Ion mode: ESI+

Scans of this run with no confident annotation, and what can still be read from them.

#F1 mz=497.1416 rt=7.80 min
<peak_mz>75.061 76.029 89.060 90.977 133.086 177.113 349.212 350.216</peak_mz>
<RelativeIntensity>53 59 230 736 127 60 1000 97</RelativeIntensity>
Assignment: Fragments with one fitting formula: 133.086 C6H13O3+, 89.060 C4H9O2+.

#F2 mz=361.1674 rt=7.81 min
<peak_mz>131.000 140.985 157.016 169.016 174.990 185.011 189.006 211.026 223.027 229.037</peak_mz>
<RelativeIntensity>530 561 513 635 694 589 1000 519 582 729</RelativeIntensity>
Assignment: Reads as metal adduct ion.

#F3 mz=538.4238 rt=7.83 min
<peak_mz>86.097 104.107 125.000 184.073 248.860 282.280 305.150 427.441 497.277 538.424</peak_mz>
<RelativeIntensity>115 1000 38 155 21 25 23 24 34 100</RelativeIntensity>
<ion>"C5H12N+" "C5H14NO+" "" "C5H15NO4P+" "" "" "" "" "" "C28H61NO6P+ (precursor)"</ion>
Assignment: Ion C28H61NO6P+, likely [M+H]+ of C28H60NO6P; structure open. Likely class: Glycerophospholipids.

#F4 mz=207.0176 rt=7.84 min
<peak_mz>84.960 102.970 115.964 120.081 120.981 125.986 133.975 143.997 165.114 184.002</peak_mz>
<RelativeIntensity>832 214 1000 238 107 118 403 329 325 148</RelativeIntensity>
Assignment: Reads as inorganic or metal-containing ion.

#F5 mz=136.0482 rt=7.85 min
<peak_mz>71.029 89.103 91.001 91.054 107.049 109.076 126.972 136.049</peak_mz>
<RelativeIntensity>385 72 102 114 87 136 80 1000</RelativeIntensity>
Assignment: Not annotated.

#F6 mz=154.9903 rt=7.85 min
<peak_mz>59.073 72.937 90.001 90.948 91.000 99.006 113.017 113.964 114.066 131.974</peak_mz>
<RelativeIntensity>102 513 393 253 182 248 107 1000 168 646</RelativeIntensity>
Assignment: Probably not a sample metabolite as such: iron adduct ion, FeC4H7N2O+.

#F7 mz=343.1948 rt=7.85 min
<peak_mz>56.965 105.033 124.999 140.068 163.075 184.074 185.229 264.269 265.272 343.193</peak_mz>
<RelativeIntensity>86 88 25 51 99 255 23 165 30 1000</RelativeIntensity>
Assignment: No confident match or formula.

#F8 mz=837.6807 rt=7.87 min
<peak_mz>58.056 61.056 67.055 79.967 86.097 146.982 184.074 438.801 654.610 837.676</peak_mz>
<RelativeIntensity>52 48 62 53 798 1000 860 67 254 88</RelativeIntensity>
<ion>"" "" "C5H7+" "" "C5H12N+" "C2H5NaO4P+" "" "" "" "C47H95N2NaO6P+ (precursor)"</ion>
Assignment: A weak lead: SM 42:1;O2, C47H95N2O6P, [M+Na]+.

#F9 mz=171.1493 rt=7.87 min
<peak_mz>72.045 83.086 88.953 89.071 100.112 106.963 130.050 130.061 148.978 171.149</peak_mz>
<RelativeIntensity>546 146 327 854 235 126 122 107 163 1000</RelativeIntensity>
<ion>"C3H6NO+ loss of C6H13N" "C6H11+ loss of C3H8N2O" "" "C3H9N2O+ loss of C6H10" "C6H14N+ loss of C3H5NO" "" "" "" "" "C9H19N2O+ (precursor)"</ion>
Assignment: Ion C9H19N2O+, likely [M+H]+ of C9H18N2O; structure open.
Possible structures for C9H18N2O [M+H]+ (probability): 3-Cyclohexyl-1,1-dimethylurea, CN(C)C(=O)NC1CCCCC1 0.32; 1-Cyclohexyl-3-ethylurea, CCNC(=O)NC1CCCCC1 0.04; other 0.64

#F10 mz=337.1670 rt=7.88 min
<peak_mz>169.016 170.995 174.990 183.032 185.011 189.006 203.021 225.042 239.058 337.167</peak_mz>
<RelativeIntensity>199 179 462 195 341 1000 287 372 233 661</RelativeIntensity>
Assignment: Reads as metal adduct ion.

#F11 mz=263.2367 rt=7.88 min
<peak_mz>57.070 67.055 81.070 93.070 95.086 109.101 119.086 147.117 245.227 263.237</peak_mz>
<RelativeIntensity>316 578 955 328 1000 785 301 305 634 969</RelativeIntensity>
<ion>"C4H9+" "C5H7+" "C6H9+" "C7H9+" "C7H11+" "C8H13+" "C9H11+" "C11H15+" "C18H29+ loss of H2O" "C18H31O+ (precursor)"</ion>
Assignment: The ion is C18H31O+. Likely class: Fatty Acyls.

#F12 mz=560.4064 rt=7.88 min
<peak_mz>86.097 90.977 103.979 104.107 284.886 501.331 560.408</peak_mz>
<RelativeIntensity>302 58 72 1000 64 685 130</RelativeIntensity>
<ion>"C5H12N+" "" "" "C5H14NO+" "" "C25H51NaO6P+ loss of C3H9N" "C28H60NNaO6P+ (precursor)"</ion>
Assignment: Probably LPC O-20:0, C28H60NO6P, as [M+Na]+.

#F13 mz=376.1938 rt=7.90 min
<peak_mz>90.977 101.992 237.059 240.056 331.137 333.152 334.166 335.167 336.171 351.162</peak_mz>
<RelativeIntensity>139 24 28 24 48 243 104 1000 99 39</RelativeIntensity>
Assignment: Ranked ion formulas (unconfirmed): C21H30NO3S+, score 0.24.

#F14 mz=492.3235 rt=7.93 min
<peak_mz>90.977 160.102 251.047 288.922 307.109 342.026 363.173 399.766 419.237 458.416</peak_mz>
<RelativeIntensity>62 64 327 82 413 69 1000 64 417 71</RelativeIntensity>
<ion>"" "" "C12H12O4P+" "" "C16H20O4P+" "" "C20H28O4P+" "" "C24H36O4P+ loss of C4H11N" ""</ion>
Assignment: [M+NH4]+ of C28H43O4P; best candidate, uncertain: bis(2,4-ditert-butylphenyl) hydrogen phosphate, CC(C)(C)c1ccc(OP(=O)(O)Oc2ccc(C(C)(C)C)cc2C(C)(C)C)c(C(C)(C)C)c1. Likely class: Organic phosphoric acids and derivatives.
Possible structures for C28H43O4P [M+NH4]+ (probability): bis(2,4-ditert-butylphenyl) hydrogen phosphate, CC(C)(C)c1ccc(OP(=O)(O)Oc2ccc(C(C)(C)C)cc2C(C)(C)C)c(C(C)(C)C)c1 0.62; bis(2,6-ditert-butylphenyl) hydrogen phosphate, CC(C)(C)c1cccc(C(C)(C)C)c1OP(=O)(O)Oc1c(C(C)(C)C)cccc1C(C)(C)C 0.04; bis(3,5-ditert-butylphenyl) hydrogen phosphate, CC(C)(C)c1cc(OP(=O)(O)Oc2cc(C(C)(C)C)cc(C(C)(C)C)c2)cc(C(C)(C)C)c1 0.03; other 0.31

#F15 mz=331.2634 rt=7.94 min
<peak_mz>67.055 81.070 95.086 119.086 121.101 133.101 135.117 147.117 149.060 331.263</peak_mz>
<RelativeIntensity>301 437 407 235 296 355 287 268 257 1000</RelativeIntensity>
<ion>"C5H7+" "C6H9+" "C7H11+" "C9H11+" "C9H13+" "C10H13+" "C10H15+" "C11H15+" "C9H9O2+" "C22H35O2+ (precursor)"</ion>
Assignment: A weak lead: FA 22:4;O, C22H36O3, [M+H-H2O]+.

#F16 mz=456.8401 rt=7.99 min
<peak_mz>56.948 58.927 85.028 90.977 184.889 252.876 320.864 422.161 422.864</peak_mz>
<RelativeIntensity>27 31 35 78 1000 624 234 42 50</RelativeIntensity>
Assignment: Reads as inorganic or metal-containing ion.

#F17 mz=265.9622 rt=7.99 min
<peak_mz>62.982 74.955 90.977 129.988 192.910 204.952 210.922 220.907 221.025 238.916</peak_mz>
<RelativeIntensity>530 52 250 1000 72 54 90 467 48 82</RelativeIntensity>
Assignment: Reads as inorganic or metal-containing ion.

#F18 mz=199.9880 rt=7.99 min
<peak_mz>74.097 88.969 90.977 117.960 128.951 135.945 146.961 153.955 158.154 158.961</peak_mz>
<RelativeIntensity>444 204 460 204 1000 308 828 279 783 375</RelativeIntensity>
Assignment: Reads as inorganic or metal-containing ion.

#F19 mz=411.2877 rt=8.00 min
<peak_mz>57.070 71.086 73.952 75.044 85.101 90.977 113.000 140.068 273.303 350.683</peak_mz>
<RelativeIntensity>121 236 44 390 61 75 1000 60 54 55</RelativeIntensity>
<ion>"C4H9+" "C5H11+" "" "C3H7O2+" "C6H13+" "" "CH6O4P+" "" "" ""</ion>
Assignment: Tentatively mlpa(O-16:0), CCCCCCCCCCCCCCCCOCC(O)COP(=O)(O)OC or a related isomer (C20H43O6P, [M+H]+). Likely class: Glycerophospholipids.
Possible structures for C20H43O6P [M+H]+ (probability): mlpa(O-16:0), CCCCCCCCCCCCCCCCOCC(O)COP(=O)(O)OC 0.63; other 0.37

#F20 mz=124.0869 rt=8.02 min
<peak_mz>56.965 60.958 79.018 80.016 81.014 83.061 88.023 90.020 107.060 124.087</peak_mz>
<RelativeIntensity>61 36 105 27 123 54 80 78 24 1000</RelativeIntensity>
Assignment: Best ion formula, uncertain: C6H10N3+.

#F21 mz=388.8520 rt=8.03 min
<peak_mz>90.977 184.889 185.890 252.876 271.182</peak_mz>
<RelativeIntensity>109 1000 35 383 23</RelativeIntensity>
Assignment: Reads as inorganic or metal-containing ion.

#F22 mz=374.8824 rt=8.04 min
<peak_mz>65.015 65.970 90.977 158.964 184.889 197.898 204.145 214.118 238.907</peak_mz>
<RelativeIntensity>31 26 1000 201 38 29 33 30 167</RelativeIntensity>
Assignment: Reads as inorganic or metal-containing ion.

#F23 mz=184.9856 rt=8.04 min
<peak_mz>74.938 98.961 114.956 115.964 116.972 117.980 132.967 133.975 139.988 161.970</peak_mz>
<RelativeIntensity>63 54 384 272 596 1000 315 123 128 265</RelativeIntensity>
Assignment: Reads as inorganic or metal-containing ion.

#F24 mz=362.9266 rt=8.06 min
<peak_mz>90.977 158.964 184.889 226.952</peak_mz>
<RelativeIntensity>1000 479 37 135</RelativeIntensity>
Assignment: Reads as inorganic or metal-containing ion.

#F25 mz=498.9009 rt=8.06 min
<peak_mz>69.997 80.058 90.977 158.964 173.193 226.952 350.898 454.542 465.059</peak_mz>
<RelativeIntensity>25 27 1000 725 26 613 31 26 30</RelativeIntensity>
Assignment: Probably not a sample metabolite as such: salt cluster ion, C7H3O10F6Na6+.

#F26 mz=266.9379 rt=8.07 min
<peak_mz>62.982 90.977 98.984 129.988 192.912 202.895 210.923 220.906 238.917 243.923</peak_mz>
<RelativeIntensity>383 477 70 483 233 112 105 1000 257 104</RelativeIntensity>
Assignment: Reads as inorganic or metal-containing ion.

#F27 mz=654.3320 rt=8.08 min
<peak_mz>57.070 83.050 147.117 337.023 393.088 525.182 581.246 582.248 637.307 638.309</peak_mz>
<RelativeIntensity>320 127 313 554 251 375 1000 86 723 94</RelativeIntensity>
<ion>"C4H9+" "C5H7O+" "C11H15+" "" "" "C25H35O8P2+" "" "" "C33H51O8P2+ loss of NH3" ""</ion>
Assignment: Best ion formula, uncertain: C33H54NO8P2+. A better scan would help confirm this.

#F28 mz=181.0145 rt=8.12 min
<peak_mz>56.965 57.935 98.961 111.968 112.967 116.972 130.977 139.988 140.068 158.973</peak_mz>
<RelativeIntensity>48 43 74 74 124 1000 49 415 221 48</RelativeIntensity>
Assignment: Reads as inorganic or metal-containing ion.

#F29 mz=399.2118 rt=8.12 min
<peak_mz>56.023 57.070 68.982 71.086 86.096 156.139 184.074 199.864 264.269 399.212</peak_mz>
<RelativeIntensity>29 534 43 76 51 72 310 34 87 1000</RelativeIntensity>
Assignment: Fragments with one fitting formula: 156.139 C9H18NO+, 86.096 C5H12N+, 71.086 C5H11+, 57.070 C4H9+. Ranked ion formulas (unconfirmed): C19H31N2O7+, score 0.14.

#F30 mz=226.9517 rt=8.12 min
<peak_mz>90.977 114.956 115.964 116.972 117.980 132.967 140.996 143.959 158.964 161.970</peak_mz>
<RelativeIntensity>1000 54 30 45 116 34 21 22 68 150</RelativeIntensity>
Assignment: Reads as inorganic or metal-containing ion.
